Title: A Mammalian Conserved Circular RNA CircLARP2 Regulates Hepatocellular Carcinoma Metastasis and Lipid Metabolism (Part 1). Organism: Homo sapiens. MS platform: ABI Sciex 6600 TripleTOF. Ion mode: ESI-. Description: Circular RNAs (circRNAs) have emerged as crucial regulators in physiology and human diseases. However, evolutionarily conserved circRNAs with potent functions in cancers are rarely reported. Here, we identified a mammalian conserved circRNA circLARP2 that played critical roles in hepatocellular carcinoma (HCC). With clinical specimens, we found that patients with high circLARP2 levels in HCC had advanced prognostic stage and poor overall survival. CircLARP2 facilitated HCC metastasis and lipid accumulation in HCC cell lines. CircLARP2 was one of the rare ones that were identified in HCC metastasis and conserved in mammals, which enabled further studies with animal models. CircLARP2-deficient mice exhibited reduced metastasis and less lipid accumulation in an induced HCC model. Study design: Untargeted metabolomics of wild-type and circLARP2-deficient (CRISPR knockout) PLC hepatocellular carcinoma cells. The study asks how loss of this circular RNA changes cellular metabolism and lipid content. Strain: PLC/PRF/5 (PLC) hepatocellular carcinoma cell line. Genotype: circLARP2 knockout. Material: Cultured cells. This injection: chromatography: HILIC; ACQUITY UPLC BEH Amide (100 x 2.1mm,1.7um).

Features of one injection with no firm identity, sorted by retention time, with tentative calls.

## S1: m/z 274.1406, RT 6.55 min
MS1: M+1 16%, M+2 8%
strong (>30%): 145.0984 [C6H13N2O2-] 158.1322
medium (5-30%): 71.0138 [C3H3O2-] 73.0374 87.0065 87.0131 96.0151 98.0219 154.0507 [C7H8NO3-] 170.1283 [C8H16N3O-] 176.0437
Annotation: Ion C11H20N3O5-, likely [M-H]- of C11H21N3O5; structure open. A better scan would help confirm this. Estimated probability 0.74.

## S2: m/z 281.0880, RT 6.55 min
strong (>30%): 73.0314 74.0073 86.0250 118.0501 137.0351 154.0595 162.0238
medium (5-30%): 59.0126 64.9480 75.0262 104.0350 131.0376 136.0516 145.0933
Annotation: Small ions: 118.0501 C4H8NO3-, 104.0350 C3H6NO3-, 86.0250 C3H4NO2-.

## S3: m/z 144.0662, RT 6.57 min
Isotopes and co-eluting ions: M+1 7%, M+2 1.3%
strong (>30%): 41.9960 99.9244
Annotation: Tentative composition C6H10NO3-. Some main peaks are unassigned, so the spectrum may be mixed.

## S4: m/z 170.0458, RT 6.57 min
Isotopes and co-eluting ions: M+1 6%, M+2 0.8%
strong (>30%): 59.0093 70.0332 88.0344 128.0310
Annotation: Ion C7H8NO4-, likely [M-H]- of C7H9NO4; structure open. Some main peaks are unassigned, so the spectrum may be mixed.

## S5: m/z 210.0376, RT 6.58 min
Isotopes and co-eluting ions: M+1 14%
strong (>30%): 41.9978 [CNO- cyanate] 78.9589 98.0205 101.0244 [C4H5O3-] 128.0341 [C5H6NO3- from *CC(NC(C)=O)C(=O)O] 138.0369 150.0105
Annotation: Likely N-acetyl-dl-glutamic acid, CC(=O)NC(CCC(=O)O)C(=O)O (C7H11NO5, [M+Na-2H]-). Class: Carboxylic acids and derivatives. Another ion of the same compound would help confirm this. Estimated probability 0.83.

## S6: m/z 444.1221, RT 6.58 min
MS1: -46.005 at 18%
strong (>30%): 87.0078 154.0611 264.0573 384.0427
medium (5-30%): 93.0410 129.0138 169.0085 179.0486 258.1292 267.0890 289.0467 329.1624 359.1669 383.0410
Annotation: Precursor loses C6H12O6 to 264.0573. Small ions: 87.0078 C3H3O3-.

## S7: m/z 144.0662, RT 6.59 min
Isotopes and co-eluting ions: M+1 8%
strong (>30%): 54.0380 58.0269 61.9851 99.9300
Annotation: Ion C6H10NO3-, likely [M-H]- of C6H11NO3; structure open. Some main peaks are unassigned, so the spectrum may be mixed.

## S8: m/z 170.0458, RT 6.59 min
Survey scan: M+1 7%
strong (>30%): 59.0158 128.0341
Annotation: Ion formula C7H8NO4-; adduct and structure open. Some main peaks are unassigned, so the spectrum may be mixed.

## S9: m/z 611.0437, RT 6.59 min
strong (>30%): 611.0465 [C18H21N4O16P2- (precursor)]
medium (5-30%): 111.0192 [C4H3N2O2-] 128.0341 [C5H6NO3-] 188.0563 [C7H10NO5-] 211.0052 272.9583 287.0078 305.0114 323.0170 366.9768 384.9823 499.0146
weak (<5%): 96.9647 154.0559
Annotation: [M-H]- of C18H22N4O16P2; best candidate, uncertain: O=c1ccn(C2OC3COP(=O)(O)OC4C(COP(=O)(O)OC3C2O)OC(n2ccc(=O)[nH]c2=O)C4O)c(=O)[nH]1. Estimated probability 0.60.
Ranked candidates for C18H22N4O16P2 [M-H]-: O=c1ccn(C2OC3COP(=O)(O)OC4C(COP(=O)(O)OC3C2O)OC(n2ccc(=O)[nH]c2=O)C4O)c(=O)[nH]1 60% | O=c1ccn(C2OC3COP(=O)(O)OC4C(O)C(COP(=O)(O)OC3C2O)OC4n2ccc(=O)[nH]c2=O)c(=O)[nH]1 7% | not listed 33%

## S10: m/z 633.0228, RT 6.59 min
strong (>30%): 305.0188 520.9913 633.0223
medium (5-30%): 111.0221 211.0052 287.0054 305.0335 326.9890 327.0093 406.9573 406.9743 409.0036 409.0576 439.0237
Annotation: [M+Na-2H]- of C18H22N4O16P2; best candidate, uncertain: O=c1ccn(C2OC3COP(=O)(O)OC4C(COP(=O)(O)OC3C2O)OC(n2ccc(=O)[nH]c2=O)C4O)c(=O)[nH]1. Another ion of the same compound would help confirm this. Estimated probability 0.53.

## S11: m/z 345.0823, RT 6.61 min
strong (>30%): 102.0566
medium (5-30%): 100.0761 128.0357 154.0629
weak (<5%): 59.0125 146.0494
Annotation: Small ions: 128.0357 C5H6NO3-, 102.0566 C4H8NO2-. The spectrum may be mixed.

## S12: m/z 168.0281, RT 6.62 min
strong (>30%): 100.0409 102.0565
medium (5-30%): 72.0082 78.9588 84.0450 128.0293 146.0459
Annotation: Ion formula C5H7NNaO4-; adduct and structure open. Another ion of the same compound would help confirm this. Some main peaks are unassigned, so the spectrum may be mixed.

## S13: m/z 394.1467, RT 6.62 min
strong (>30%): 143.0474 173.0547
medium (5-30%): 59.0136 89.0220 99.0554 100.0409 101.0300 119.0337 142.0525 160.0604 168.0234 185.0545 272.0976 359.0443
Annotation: Ion C14H24N3O10-, likely [M-H]- of C14H25N3O10; structure open.

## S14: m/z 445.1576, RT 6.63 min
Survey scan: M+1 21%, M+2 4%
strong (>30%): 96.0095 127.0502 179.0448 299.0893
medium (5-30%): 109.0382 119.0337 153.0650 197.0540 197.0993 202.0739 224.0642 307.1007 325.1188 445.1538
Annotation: Reads as metal adduct ion. Estimated probability 0.53.

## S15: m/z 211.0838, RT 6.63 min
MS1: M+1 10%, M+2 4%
strong (>30%): 88.0397 [C3H6NO2-]
medium (5-30%): 58.0290 [C2H4NO-] 71.0137 [C3H3O2-] 110.0706
weak (<5%): 81.0426
Annotation: Ion C8H11N4O3-, likely [M-H]- of C8H12N4O3; structure open. Estimated probability 0.76.

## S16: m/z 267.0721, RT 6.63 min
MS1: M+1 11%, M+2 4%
strong (>30%): 87.0077 [C3H3O3-]
medium (5-30%): 57.0346 [C3H5O-] 129.0186 [C5H5O4-]
weak (<5%): 74.0060 85.0308
Annotation: [M-H]- of C9H16O9; best candidate, uncertain: deamino-beta-neuraminic acid, O=C(O)C1(O)CC(O)C(O)C(C(O)C(O)CO)O1. Estimated probability 0.62.
Ranked candidates for C9H16O9 [M-H]-: deamino-beta-neuraminic acid, O=C(O)C1(O)CC(O)C(O)C(C(O)C(O)CO)O1 62% | siaX, O=C(O)C(=O)CC(O)C(O)C(O)C(O)C(O)CO 18% | not listed 20%

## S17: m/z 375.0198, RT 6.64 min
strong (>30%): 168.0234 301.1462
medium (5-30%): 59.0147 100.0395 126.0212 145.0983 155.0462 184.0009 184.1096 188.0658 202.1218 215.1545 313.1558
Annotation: Small ions: 100.0395 C4H6NO2-, 59.0147 C2H3O2-.

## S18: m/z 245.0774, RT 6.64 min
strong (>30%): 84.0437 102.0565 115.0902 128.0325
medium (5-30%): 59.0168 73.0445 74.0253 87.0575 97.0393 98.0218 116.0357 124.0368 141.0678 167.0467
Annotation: Ion formula C9H13N2O6-; adduct and structure open. A better scan would help confirm this.

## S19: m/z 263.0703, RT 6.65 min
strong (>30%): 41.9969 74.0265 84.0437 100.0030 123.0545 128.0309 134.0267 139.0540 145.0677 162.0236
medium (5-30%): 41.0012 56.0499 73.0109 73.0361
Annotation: Tentative composition C9H13N2O7-. What was isolated is the M+2 isotope of that ion.

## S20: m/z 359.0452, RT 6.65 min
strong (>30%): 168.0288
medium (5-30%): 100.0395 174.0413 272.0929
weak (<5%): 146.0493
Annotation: Small ions: 100.0395 C4H6NO2-. Ranked ion formulas (unconfirmed): C15H11N4O5S- (78% of fragment height).

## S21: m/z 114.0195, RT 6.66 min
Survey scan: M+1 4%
strong (>30%): 41.9978 [CNO- loss of C3H4O2] 71.0161
Annotation: Ion formula C4H4NO3-; adduct and structure open. Estimated probability 0.95.

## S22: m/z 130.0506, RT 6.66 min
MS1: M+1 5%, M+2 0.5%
strong (>30%): 41.9978 [CNO- loss of C4H8O2] 58.0300 [C2H4NO- loss of C3H4O2]
medium (5-30%): 88.0370
Annotation: Ion formula C5H8NO3-; adduct and structure open. Estimated probability 1.00.

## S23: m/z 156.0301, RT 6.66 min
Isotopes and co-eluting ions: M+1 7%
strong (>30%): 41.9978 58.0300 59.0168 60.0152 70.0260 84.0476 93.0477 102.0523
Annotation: Tentative composition C6H6NO4-. A better scan would help confirm this.

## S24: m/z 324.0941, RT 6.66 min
strong (>30%): 87.0090 [C3H3O3-] 116.0342 [C4H6NO3-]
medium (5-30%): 88.0383 114.0509 114.0554 [C5H8NO2-] 129.0201 [C5H5O4-] 142.0491 147.0478 154.0645 155.0620 168.0270 169.0284 186.0402 [C7H8NO5-]
Annotation: [M-H]- of C11H19NO10; best candidate, uncertain: N-Glycolylneuraminic acid, O=C(CO)NC1C(O)CC(O)(C(=O)O)OC1C(O)C(O)CO. Estimated probability 0.66.
Ranked candidates for C11H19NO10 [M-H]-: N-Glycolylneuraminic acid, O=C(CO)NC1C(O)CC(O)(C(=O)O)OC1C(O)C(O)CO 66% | O=C(CO)NC(C(O)CC(=O)C(=O)O)C(O)C(O)C(O)CO 12% | NC1(C(=O)CO)C(O)CC(O)(C(=O)O)OC1C(O)C(O)CO 4% | O=C(CO)NC1C(O)CC(O)(C(=O)O)OC(C(O)CO)C1O 4% | CC(=O)[NH+]([O-])C1C(O)CC(O)(C(=O)O)OC1C(O)C(O)CO 3% | not listed 11%

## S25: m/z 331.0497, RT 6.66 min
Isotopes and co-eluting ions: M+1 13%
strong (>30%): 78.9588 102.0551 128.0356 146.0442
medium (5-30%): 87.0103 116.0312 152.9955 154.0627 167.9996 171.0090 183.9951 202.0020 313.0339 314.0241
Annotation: Precursor loses NH3 to 314.0241. Small ions: 128.0356 C5H6NO3-, 102.0551 C4H8NO2-.

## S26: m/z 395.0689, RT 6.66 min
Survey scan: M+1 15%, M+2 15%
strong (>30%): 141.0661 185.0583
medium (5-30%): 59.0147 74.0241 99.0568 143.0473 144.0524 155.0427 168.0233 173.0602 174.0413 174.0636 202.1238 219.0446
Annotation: Small ions: 141.0661 C6H9N2O2-, 99.0568 C4H7N2O-, 74.0241 C2H4NO2-, 59.0147 C2H3O2-.

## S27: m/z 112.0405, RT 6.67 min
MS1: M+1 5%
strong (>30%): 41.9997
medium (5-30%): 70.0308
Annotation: Tentative composition C5H6NO2-. May be an in-source fragment.

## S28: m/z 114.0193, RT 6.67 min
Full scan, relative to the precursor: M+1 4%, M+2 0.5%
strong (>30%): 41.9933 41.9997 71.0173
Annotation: Ion formula C4H4NO3-; adduct and structure open. Some main peaks are unassigned, so the spectrum may be mixed.

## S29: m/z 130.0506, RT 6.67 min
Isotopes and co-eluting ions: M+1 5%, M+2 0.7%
strong (>30%): 41.9978 [CNO- loss of C4H8O2] 58.0301 [C2H4NO- loss of C3H4O2]
medium (5-30%): 88.0410 [C3H6NO2- loss of C2H2O]
Annotation: Ion formula C5H8NO3-; adduct and structure open. Class: Carboxylic acids and derivatives. Estimated probability 1.00.
